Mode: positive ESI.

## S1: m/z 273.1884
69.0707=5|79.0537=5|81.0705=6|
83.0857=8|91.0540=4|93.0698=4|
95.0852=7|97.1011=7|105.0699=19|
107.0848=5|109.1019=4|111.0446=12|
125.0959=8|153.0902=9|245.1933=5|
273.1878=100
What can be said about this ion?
Mass differences fit CO to 245.1933. Formula candidates: C15H29O2S+, score 0.55. If C15H29O2S+: fragments: 245.1933 C14H29OS+, 153.0902 C9H13O2+, 125.0959 C8H13O+, 111.0446 C6H7O2+, 109.1019 C8H13+, 107.0848 C8H11+, 105.0699 C8H9+, 97.1011 C7H13+, 95.0852 C7H11+, 93.0698 C7H9+, 91.0540 C7H7+, 83.0857 C6H11+, 81.0705 C6H9+, 79.0537 C6H7+, 69.0707 C5H9+. tR 12.1 min.

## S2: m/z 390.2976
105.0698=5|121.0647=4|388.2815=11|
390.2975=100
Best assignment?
Best ion formula, uncertain: C24H40NO3+. This scan alone may not settle the call. tR 15.7 min.

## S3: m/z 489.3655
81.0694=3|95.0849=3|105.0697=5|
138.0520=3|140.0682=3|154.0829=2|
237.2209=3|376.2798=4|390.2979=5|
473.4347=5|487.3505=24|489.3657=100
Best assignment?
C27H50N2NaO4+; most likely C27H50N2O4 as [M+Na]+. No structure assigned. tR 15.7 min.

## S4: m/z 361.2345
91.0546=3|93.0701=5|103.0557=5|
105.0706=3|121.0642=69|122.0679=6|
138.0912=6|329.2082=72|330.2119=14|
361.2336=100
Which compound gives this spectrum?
C20H34NaO4+; most likely C20H34O4 as [M+Na]+. No structure assigned. tR 14.5 min.
Assigned peaks: 361.2336 C20H34NaO4+ precursor; 329.2082 C19H30NaO3+ (loss of CH4O); 121.0642 C8H9O+; 93.0701 C7H9+; 91.0546 C7H7+

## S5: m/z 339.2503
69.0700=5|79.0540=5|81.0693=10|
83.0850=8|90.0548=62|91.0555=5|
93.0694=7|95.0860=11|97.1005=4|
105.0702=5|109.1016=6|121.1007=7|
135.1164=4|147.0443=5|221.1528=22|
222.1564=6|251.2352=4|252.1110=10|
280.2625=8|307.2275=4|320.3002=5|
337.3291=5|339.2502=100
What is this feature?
Ion formula C18H36NaO4+; adduct and structure open. Another ion of the same compound would help confirm this. tR 14.9 min.

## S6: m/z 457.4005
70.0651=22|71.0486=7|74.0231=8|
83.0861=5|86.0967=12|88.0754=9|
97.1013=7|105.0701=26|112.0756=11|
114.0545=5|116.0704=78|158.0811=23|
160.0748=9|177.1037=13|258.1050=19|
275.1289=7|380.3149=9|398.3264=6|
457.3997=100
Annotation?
Fragments with one fitting formula: 158.0811 C7H12NO3+, 116.0704 C5H10NO2+, 114.0545 C5H8NO2+, 112.0756 C6H10NO+, 105.0701 C8H9+, 97.1013 C7H13+, 88.0754 C4H10NO+, 86.0967 C5H12N+, 83.0861 C6H11+, 74.0231 C2H4NO2+, 70.0651 C4H8N+. Formula candidates: C26H53N2O4+, score 0.22. tR 12.8 min.

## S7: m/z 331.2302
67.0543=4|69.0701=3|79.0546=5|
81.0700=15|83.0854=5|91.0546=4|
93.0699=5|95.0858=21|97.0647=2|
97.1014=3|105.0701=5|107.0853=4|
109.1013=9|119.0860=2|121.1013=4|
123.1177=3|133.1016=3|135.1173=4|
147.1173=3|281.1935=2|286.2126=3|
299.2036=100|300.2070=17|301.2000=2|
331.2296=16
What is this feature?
Mass differences fit CH4O to 299.2036. Formula candidates: C18H35O3S+, score 0.78. If C18H35O3S+: main product ions: 299.2036 C17H31O2S+, 135.1173 C10H15+, 109.1013 C8H13+, 107.0853 C8H11+, 105.0701 C8H9+, 95.0858 C7H11+, 93.0699 C7H9+, 91.0546 C7H7+, 83.0854 C6H11+, 81.0700 C6H9+, 79.0546 C6H7+. tR 12.7 min.

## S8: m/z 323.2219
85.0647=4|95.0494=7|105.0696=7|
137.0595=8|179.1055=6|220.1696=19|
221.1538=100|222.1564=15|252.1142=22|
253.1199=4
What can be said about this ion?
Best ion formula, uncertain: C19H31O4+. tR 12.9 min.
Assigned peaks: 221.1538 C14H21O2+; 179.1055 C11H15O2+; 137.0595 C8H9O2+; 105.0696 C8H9+; 95.0494 C6H7O+

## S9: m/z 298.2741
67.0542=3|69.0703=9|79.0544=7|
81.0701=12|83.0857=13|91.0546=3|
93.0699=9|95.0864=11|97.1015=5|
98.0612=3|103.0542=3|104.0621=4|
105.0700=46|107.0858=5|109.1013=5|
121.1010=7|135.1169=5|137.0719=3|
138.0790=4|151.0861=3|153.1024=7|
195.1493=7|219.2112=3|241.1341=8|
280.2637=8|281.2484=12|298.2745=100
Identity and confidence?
Ion formula C18H36NO2+; adduct and structure open. tR 13.5 min.
Assigned peaks: 298.2745 C18H36NO2+ precursor; 281.2484 C18H33O2+ (loss of NH3); 280.2637 C18H34NO+ (loss of H2O); 219.2112 C16H27+ (loss of C2H9NO2); 135.1169 C10H15+; 121.1010 C9H13+; 109.1013 C8H13+; 107.0858 C8H11+; 105.0700 C8H9+; 103.0542 C8H7+; 97.1015 C7H13+; 95.0864 C7H11+; 93.0699 C7H9+; 91.0546 C7H7+; 83.0857 C6H11+; 81.0701 C6H9+; 79.0544 C6H7+; 69.0703 C5H9+; 67.0542 C5H7+

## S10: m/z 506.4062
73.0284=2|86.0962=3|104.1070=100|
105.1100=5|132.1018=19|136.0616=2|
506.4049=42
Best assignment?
Fragments with one fitting formula: 132.1018 C6H14NO2+, 104.1070 C5H14NO+. tR 13.2 min.

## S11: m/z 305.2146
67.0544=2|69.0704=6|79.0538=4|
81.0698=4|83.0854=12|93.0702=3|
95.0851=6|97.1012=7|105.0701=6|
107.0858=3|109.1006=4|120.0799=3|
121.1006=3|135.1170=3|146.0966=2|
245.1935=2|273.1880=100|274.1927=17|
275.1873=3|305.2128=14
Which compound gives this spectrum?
Mass differences fit CH4O to 273.1880. Formula candidates: C16H33O3S+, score 0.57. If right, neutral C16H32O3S, [M+H]+. If C16H33O3S+: assigned ions: 273.1880 C15H29O2S+, 109.1006 C8H13+, 105.0701 C8H9+, 97.1012 C7H13+, 95.0851 C7H11+, 83.0854 C6H11+, 81.0698 C6H9+, 69.0704 C5H9+. tR 11.9 min.

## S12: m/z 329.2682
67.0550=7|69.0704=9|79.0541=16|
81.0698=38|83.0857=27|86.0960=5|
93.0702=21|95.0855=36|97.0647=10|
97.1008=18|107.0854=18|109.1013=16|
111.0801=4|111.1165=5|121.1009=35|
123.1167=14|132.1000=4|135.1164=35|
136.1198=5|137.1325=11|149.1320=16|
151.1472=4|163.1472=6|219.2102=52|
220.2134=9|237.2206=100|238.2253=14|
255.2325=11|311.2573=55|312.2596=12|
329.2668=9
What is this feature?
Probably MG 16:1, C19H36O4, as [M+H]+. tR 14.5 min.
Assigned peaks: 329.2668 C19H37O4+ precursor; 311.2573 C19H35O3+ (loss of H2O); 255.2325 C16H31O2+ (loss of C3H6O2); 237.2206 C16H29O+ (loss of C3H8O3); 219.2102 C16H27+; 163.1472 C12H19+; 149.1320 C11H17+; 137.1325 C10H17+; 135.1164 C10H15+; 123.1167 C9H15+; 121.1009 C9H13+; 111.1165 C8H15+; 109.1013 C8H13+; 107.0854 C8H11+; 97.1008 C7H13+; 97.0647 C6H9O+; 95.0855 C7H11+; 93.0702 C7H9+; 83.0857 C6H11+; 81.0698 C6H9+; 79.0541 C6H7+; 69.0704 C5H9+; 67.0550 C5H7+

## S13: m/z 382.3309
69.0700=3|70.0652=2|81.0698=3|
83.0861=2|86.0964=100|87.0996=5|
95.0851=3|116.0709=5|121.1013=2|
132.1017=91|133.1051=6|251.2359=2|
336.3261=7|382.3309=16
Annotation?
C23H44NO3+; most likely C23H43NO3 as [M+H]+. No structure assigned. Likely class: Carboxylic acids and derivatives. tR 16.4 min.
Assigned peaks: 382.3309 C23H44NO3+ precursor; 336.3261 C22H42NO+ (loss of CH2O2); 132.1017 C6H14NO2+; 116.0709 C5H10NO2+; 86.0964 C5H12N+

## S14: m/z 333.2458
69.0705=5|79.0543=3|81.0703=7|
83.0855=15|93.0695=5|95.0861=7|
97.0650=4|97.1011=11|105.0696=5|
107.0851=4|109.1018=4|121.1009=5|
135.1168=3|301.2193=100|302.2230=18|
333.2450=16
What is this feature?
Mass differences fit CH4O to 301.2193. Formula candidates: C18H37O3S+, score 0.77. If right, neutral C18H36O3S, [M+H]+. If C18H37O3S+: fragments: 301.2193 C17H33O2S+, 121.1009 C9H13+, 109.1018 C8H13+, 107.0851 C8H11+, 105.0696 C8H9+, 97.1011 C7H13+, 95.0861 C7H11+, 93.0695 C7H9+, 83.0855 C6H11+, 81.0703 C6H9+, 69.0705 C5H9+. tR 13.6 min.

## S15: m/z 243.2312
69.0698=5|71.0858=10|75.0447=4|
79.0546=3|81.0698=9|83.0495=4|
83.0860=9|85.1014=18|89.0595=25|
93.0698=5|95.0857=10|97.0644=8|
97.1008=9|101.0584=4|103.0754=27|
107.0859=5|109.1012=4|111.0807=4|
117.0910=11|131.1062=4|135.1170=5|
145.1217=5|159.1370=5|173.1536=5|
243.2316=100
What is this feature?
Tentatively the lipid FA 15:0 (C15H30O2, [M+H]+). tR 16.0 min.
Assigned peaks: 243.2316 C15H31O2+ precursor; 173.1536 C10H21O2+ (loss of C5H10); 159.1370 C9H19O2+ (loss of C6H12); 145.1217 C8H17O2+ (loss of C7H14); 131.1062 C7H15O2+; 117.0910 C6H13O2+; 111.0807 C7H11O+; 109.1012 C8H13+; 107.0859 C8H11+; 103.0754 C5H11O2+; 97.1008 C7H13+; 97.0644 C6H9O+; 95.0857 C7H11+; 93.0698 C7H9+; 85.1014 C6H13+; 83.0860 C6H11+; 83.0495 C5H7O+; 81.0698 C6H9+; 79.0546 C6H7+; 75.0447 C3H7O2+; 71.0858 C5H11+; 69.0698 C5H9+

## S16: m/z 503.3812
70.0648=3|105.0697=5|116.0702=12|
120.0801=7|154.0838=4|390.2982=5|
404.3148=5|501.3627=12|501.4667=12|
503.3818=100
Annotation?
Ion formula C28H52N2NaO4+; adduct and structure open. This scan alone may not settle the call. tR 16.4 min.
Assigned peaks: 503.3818 C28H52N2NaO4+ precursor; 154.0838 C6H13NNaO2+; 120.0801 C8H10N+; 116.0702 C5H10NO2+; 105.0697 C8H9+; 70.0648 C4H8N+

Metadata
Sample origin: Pseudoalteromonas
Mass spectrometer: impact II
Run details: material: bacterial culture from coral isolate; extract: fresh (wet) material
Tags: microbeMAAST, Burkholderia, Virbrio
Accession: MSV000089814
